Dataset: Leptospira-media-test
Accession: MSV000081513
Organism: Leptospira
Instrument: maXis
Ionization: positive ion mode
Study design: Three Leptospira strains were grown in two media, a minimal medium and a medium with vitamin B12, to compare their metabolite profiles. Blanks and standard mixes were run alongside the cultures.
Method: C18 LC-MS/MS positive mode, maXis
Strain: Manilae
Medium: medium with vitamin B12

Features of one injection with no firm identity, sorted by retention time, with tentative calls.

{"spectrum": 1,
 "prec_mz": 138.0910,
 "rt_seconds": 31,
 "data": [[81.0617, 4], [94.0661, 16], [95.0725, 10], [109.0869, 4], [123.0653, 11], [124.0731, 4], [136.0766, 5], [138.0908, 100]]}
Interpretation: Ion C8H12NO+, likely [M+H]+ of C8H11NO; structure open.

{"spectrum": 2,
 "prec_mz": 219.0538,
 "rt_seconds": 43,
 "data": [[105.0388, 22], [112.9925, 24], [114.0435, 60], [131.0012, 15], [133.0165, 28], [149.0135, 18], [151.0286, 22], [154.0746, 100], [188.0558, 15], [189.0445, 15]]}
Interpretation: Neutral losses: CH2O to 189.0445. No confident formula. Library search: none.

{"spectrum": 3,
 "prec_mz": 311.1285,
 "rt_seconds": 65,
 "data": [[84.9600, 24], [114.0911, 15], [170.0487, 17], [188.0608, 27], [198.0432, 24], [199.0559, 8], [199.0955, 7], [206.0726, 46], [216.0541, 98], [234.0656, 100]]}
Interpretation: Reads as calcium adduct ion (CaC13H23N2O4+).

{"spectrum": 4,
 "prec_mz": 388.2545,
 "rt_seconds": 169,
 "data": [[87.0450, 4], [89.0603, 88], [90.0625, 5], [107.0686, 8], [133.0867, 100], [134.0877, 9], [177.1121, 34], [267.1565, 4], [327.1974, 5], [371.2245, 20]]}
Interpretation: [M+NH4]+ of C16H34O9, probably Octaethylene glycol, OCCOCCOCCOCCOCCOCCOCCOCCO.
Annotated peaks: 177.1121 C8H17O4+ from *CCOCCOCCOCCO | 133.0867 C6H13O3+ from *CCOCCOCCO | 89.0603 C4H9O2+ from *CCOCCO
Ranked candidates for C16H34O9 [M+NH4]+: Octaethylene glycol, OCCOCCOCCOCCOCCOCCOCCOCCO: 89% | something else: 11%

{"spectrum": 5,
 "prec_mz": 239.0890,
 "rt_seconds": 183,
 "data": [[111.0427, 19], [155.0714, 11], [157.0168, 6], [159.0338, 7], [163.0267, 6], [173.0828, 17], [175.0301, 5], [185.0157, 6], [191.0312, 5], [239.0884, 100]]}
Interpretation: Composition C10H16NaO5+; not identified further. Another ion of the same compound would help confirm this.

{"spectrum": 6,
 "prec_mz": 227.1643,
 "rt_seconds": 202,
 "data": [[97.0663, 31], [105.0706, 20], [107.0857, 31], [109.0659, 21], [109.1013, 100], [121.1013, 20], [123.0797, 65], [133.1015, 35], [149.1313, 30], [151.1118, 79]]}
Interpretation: Ion C13H23O3+, likely [M+H]+ of C13H22O3; structure open.
Annotated peaks: 151.1118 C10H15O+ loss of C3H8O2 | 133.1015 C10H13+ loss of C3H10O3 | 121.1013 C9H13+ loss of C4H10O3 | 109.1013 C8H13+ loss of C5H10O3 | 109.0659 C7H9O+ loss of C6H14O2 | 107.0857 C8H11+ loss of C5H12O3 | 105.0706 C8H9+ loss of C5H14O3
Ranked candidates for C13H22O3 [M+H]+: 6,6-dimethyl-2,5,10-undecanetrione, CC(=O)CCCC(C)(C)C(=O)CCC(C)=O: 19% | something else: 81%

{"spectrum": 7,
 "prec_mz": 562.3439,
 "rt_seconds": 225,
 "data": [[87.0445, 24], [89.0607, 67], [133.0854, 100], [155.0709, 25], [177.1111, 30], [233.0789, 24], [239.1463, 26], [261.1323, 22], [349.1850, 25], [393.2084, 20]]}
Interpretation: Small ions: 89.0607 C4H9O2+, 87.0445 C4H7O2+. No confident formula. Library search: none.

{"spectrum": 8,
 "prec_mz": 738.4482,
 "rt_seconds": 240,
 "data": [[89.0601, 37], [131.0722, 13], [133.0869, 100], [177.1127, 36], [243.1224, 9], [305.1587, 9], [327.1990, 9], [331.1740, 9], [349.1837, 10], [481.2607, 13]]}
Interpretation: Small ions: 133.0869 C6H13O3+, 89.0601 C4H9O2+. No confident formula. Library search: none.
